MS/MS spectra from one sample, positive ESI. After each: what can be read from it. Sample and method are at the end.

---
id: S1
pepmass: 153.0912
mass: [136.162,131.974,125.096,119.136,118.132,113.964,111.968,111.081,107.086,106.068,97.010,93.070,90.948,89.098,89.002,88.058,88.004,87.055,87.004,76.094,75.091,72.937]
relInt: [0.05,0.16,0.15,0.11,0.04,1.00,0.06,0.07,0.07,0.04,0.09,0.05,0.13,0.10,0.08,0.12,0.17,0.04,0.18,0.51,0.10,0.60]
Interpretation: Ion formula probably C9H13O2+. Another ion of the same compound would help confirm this. Much of the strong signal is not assigned to this ion. The spectrum may be mixed. RT 6.3 min. Collision energy 40.

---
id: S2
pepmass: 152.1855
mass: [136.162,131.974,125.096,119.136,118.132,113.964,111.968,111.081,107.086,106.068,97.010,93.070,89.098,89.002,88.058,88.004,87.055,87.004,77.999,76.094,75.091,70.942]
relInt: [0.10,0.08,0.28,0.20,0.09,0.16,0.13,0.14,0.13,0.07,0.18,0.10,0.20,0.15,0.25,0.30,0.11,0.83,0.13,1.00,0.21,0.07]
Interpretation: Formula: undetermined. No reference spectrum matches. The spectrum may be mixed. RT 6.3 min. Collision energy 40.

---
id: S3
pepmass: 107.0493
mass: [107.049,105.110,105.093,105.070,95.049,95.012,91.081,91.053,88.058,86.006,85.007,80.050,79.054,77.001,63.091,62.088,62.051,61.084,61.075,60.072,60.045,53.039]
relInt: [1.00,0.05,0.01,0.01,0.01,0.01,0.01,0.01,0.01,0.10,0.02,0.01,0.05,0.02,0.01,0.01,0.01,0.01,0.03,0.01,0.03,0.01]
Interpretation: Ion formula probably C7H7O+. RT 6.3 min. Collision energy 40.

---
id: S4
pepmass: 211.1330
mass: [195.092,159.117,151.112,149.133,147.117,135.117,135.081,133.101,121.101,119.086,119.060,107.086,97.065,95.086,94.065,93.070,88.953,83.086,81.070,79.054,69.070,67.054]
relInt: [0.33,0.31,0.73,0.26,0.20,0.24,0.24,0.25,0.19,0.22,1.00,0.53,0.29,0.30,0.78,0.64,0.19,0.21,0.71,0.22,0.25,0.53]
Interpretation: Likely formula C12H18O3 ([M+H]+, ion C12H19O3+). RT 6.3 min. Collision energy 40.
Peak formulas, by exact mass: m/z 67.054 C5H7+; m/z 69.070 C5H9+; m/z 79.054 C6H7+; m/z 81.070 C6H9+; m/z 83.086 C6H11+; m/z 93.070 C7H9+; m/z 95.086 C7H11+; m/z 97.065 C6H9O+; m/z 107.086 C8H11+; m/z 119.086 C9H11+ loss of C3H8O3; m/z 121.101 C9H13+ loss of C3H6O3; m/z 133.101 C10H13+ loss of C2H6O3; m/z 135.081 C9H11O+ loss of C3H8O2; m/z 135.117 C10H15+ loss of C2H4O3; m/z 147.117 C11H15+ loss of CH2O2 + H2O; m/z 149.133 C11H17+ loss of CH2O3; m/z 151.112 C10H15O+ loss of C2H4O2

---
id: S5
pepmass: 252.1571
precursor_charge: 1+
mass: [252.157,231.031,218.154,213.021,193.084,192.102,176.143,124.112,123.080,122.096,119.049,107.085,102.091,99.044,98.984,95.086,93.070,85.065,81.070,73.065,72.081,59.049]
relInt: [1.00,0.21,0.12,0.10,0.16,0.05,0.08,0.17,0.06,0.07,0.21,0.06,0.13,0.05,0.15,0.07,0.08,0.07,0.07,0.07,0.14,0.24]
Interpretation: Mass differences fit C3H9N to 193.084. By mass alone: 124.112 C8H14N+, 102.091 C5H12NO+, 99.044 C5H7O2+, 95.086 C7H11+, 85.065 C5H9O+, 81.070 C6H9+, 73.065 C4H9O+, 72.081 C4H10N+, 59.049 C3H7O+. Formula: undetermined. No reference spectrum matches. RT 6.3 min. Collision energy 40.

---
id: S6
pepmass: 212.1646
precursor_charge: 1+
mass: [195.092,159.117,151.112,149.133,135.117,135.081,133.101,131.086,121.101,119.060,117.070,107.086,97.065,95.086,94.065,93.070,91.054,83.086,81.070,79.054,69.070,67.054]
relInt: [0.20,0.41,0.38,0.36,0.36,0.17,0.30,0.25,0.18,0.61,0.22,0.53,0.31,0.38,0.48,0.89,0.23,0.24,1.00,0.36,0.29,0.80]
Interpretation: Likely formula C12H21NO2 ([M+H]+, ion C12H22NO2+). RT 6.3 min. Collision energy 40.
Peak formulas, by exact mass: m/z 67.054 C5H7+; m/z 69.070 C5H9+; m/z 79.054 C6H7+; m/z 81.070 C6H9+; m/z 83.086 C6H11+; m/z 91.054 C7H7+; m/z 93.070 C7H9+; m/z 94.065 C6H8N+; m/z 95.086 C7H11+; m/z 97.065 C6H9O+; m/z 107.086 C8H11+; m/z 117.070 C9H9+ loss of C3H13NO2; m/z 121.101 C9H13+ loss of C3H9NO2; m/z 131.086 C10H11+ loss of C2H11NO2; m/z 133.101 C10H13+ loss of C2H9NO2; m/z 135.081 C9H11O+ loss of C3H11NO; m/z 135.117 C10H15+ loss of C2H7NO2; m/z 149.133 C11H17+ loss of CH5NO2; m/z 151.112 C10H15O+ loss of C2H7NO; m/z 159.117 C12H15+ loss of 2 H2O + NH3

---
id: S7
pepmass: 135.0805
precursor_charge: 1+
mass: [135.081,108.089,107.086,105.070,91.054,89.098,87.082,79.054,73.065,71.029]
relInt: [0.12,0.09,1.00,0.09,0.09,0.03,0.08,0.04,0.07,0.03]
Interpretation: Likely formula C9H10O ([M+H]+, ion C9H11O+). Likely class: Benzene and substituted derivatives. RT 6.3 min. Collision energy 40.
Peak formulas, by exact mass: m/z 91.054 C7H7+ loss of C2H4O; m/z 105.070 C8H9+ loss of CH2O; m/z 107.086 C8H11+ loss of CO; m/z 135.081 C9H11O+ precursor
Chance of each structure for C9H10O [M+H]+: 3,4-Dimethylbenzaldehyde, Cc1ccc(C=O)cc1C 0.15; 2,4-Dimethylbenzaldehyde, Cc1ccc(C=O)c(C)c1 0.07; 3,5-Dimethylbenzaldehyde, Cc1cc(C)cc(C=O)c1 0.04; other 0.74

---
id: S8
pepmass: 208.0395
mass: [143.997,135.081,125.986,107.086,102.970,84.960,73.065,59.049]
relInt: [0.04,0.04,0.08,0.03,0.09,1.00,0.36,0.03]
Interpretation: Reads as inorganic or metal-containing ion. This scan alone may not settle the call. RT 6.4 min. Collision energy 40.

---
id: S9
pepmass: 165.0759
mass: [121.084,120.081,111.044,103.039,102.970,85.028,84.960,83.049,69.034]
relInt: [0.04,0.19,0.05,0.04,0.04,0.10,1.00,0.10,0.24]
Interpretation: Formula: undetermined. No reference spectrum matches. RT 6.4 min. Collision energy 40.

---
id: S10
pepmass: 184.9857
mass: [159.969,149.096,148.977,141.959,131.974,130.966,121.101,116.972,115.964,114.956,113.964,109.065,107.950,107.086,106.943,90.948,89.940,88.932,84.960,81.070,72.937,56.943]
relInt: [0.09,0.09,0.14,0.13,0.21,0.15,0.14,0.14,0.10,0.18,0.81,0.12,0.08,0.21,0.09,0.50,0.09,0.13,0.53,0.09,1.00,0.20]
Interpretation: Reads as inorganic or metal-containing ion. The spectrum may be mixed. RT 6.4 min. Collision energy 40.

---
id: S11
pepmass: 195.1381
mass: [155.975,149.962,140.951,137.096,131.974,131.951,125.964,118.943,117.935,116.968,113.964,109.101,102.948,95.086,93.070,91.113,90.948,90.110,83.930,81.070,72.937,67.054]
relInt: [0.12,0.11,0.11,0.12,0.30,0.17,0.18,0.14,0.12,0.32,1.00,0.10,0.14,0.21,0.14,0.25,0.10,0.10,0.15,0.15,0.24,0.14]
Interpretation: Likely formula C12H18O2 ([M+H]+, ion C12H19O2+). Much of the strong signal is not assigned to this ion. The spectrum may be mixed. RT 6.4 min. Collision energy 40.

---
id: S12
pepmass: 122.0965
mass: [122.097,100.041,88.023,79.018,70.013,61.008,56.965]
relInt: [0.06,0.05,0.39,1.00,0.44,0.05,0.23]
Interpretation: Ion formula probably C8H12N+. The call may need more than this one scan. Much of the strong signal is not assigned to this ion. The spectrum may be mixed. RT 6.4 min. Collision energy 40.

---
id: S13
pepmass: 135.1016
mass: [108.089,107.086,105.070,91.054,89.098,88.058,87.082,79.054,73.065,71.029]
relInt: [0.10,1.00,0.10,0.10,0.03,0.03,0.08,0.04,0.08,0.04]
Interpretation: Ion formula probably C6H15O3+. Much of the strong signal is not assigned to this ion. The spectrum may be mixed. RT 6.4 min. Collision energy 40.

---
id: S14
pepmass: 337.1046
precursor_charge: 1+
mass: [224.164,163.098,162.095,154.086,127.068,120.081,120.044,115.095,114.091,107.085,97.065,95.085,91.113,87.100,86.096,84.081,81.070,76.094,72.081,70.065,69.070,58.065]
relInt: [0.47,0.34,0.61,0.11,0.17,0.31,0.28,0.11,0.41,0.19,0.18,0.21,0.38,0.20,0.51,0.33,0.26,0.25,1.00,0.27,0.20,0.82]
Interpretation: By mass alone: 163.098 C8H11N4+, 154.086 C8H12NO2+, 120.081 C8H10N+, 114.091 C6H12NO+, 107.085 C8H11+, 97.065 C6H9O+, 95.085 C7H11+, 86.096 C5H12N+, 84.081 C5H10N+, 81.070 C6H9+, 72.081 C4H10N+, 70.065 C4H8N+, 69.070 C5H9+, 58.065 C3H8N+. Possible markers: 120.081 (phenylalanine immonium), 86.096 (leucine or isoleucine immonium), 84.081 (lysine or pipecolate immonium). Formula: undetermined. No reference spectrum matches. RT 6.4 min. Collision energy 40.

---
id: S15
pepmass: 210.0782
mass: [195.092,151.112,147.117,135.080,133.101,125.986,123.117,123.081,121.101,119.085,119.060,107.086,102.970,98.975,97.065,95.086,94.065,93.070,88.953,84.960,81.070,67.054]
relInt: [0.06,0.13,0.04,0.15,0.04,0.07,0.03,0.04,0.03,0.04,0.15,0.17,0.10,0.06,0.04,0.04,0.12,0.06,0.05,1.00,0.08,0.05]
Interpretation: By mass alone: 119.060 C7H7N2+, 107.086 C8H11+, 94.065 C6H8N+, 93.070 C7H9+, 81.070 C6H9+, 67.054 C5H7+. Formula: undetermined. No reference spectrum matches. RT 6.4 min. Collision energy 40.

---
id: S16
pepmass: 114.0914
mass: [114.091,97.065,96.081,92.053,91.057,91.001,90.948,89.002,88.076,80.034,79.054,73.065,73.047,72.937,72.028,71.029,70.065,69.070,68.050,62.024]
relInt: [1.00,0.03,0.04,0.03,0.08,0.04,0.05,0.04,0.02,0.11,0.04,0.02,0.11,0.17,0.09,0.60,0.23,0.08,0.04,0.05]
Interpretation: Likely formula C6H11NO ([M+H]+, ion C6H12NO+). The spectrum may be mixed. RT 6.4 min. Collision energy 40.

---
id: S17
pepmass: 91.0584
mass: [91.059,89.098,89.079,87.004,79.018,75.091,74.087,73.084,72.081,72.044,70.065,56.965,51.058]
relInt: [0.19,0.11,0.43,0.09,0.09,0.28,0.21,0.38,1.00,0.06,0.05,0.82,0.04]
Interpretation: Ion formula probably C3H8NO2+. What was isolated is the M+1 isotope of that ion. The spectrum may be mixed. RT 6.4 min. Collision energy 40.

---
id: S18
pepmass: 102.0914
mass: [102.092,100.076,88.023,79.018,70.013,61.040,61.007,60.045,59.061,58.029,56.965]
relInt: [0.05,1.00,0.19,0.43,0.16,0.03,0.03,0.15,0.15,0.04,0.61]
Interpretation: The ion is C5H12NO+. Much of the strong signal is not assigned to this ion. The spectrum may be mixed. RT 6.4 min. Collision energy 40.

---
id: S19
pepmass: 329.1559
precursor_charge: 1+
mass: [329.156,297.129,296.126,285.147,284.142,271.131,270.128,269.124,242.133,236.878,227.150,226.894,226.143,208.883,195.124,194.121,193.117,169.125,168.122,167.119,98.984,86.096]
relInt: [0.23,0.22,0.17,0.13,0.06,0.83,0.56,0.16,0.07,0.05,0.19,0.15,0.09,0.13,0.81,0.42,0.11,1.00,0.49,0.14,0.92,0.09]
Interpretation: Mass differences fit CH4O to 297.129. By mass alone: 86.096 C5H12N+. Formula: undetermined. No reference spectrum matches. RT 6.4 min. Collision energy 40.

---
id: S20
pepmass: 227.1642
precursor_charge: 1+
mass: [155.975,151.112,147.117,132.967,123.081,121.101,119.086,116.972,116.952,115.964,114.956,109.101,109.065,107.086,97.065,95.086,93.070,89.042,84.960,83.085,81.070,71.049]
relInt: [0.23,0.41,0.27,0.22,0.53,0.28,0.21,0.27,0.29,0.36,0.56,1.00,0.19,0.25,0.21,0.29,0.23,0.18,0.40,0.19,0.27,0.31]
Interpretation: Ion formula probably C13H23O3+. RT 6.4 min. Collision energy 40.
Peak formulas, by exact mass: m/z 71.049 C4H7O+; m/z 81.070 C6H9+; m/z 83.085 C6H11+; m/z 93.070 C7H9+; m/z 95.086 C7H11+; m/z 97.065 C6H9O+; m/z 107.086 C8H11+; m/z 109.065 C7H9O+; m/z 109.101 C8H13+; m/z 119.086 C9H11+; m/z 121.101 C9H13+; m/z 123.081 C8H11O+; m/z 147.117 C11H15+ loss of C2H8O3; m/z 151.112 C10H15O+ loss of C3H8O2

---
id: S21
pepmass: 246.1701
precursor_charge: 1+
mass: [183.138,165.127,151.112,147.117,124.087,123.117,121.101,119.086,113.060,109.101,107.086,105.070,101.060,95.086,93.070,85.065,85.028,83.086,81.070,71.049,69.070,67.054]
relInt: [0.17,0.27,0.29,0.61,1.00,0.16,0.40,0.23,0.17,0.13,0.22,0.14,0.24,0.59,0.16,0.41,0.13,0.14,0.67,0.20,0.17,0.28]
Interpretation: The ion is C12H24NO4+. RT 6.4 min. Collision energy 40.
Peak formulas, by exact mass: m/z 67.054 C5H7+; m/z 69.070 C5H9+; m/z 71.049 C4H7O+; m/z 81.070 C6H9+; m/z 83.086 C6H11+; m/z 85.028 C4H5O2+; m/z 85.065 C5H9O+; m/z 93.070 C7H9+; m/z 95.086 C7H11+; m/z 101.060 C5H9O2+; m/z 105.070 C8H9+; m/z 107.086 C8H11+; m/z 109.101 C8H13+; m/z 113.060 C6H9O2+; m/z 119.086 C9H11+; m/z 121.101 C9H13+; m/z 123.117 C9H15+; m/z 147.117 C11H15+ loss of CH9NO4; m/z 151.112 C10H15O+ loss of C2H9NO3; m/z 165.127 C11H17O+ loss of CH7NO3; m/z 183.138 C11H19O2+ loss of CH5NO2

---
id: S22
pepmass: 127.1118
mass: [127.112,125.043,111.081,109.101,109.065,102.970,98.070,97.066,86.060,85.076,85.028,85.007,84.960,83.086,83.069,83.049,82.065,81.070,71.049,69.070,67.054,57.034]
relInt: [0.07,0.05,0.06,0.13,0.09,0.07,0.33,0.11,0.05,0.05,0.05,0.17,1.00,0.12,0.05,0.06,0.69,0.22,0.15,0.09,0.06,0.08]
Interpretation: Likely formula C8H14O ([M+H]+, ion C8H15O+). Much of the strong signal is not assigned to this ion. The spectrum may be mixed. RT 6.4 min. Collision energy 40.

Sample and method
Organism or sample type: Caenorhabditis elegans
This injection: extract: Unfractionated; treatment: heat shock; method: positive mode
Dataset: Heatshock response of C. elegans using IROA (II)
